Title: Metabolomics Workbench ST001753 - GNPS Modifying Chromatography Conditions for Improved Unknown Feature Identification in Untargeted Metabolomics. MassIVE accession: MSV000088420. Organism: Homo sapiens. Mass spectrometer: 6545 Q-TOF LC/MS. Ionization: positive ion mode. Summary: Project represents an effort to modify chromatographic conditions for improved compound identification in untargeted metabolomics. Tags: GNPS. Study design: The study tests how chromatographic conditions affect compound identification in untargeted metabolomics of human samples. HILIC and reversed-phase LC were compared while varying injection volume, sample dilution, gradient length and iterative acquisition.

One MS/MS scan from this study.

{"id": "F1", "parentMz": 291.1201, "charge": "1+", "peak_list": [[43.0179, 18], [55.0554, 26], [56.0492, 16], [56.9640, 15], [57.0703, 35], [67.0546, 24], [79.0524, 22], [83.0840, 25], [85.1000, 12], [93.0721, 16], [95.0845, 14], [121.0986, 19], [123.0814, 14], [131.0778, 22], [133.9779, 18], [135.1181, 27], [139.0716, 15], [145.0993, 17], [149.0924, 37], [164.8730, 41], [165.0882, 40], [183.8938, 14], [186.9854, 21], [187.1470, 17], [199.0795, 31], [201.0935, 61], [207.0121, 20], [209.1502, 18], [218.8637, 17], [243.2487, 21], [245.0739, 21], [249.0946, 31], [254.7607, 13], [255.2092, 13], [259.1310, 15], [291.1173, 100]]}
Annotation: Low-mass fragments fit 67.0546 C5H7+, 57.0703 C4H9+, 56.0492 C3H6N+, 43.0179 C2H3O+.
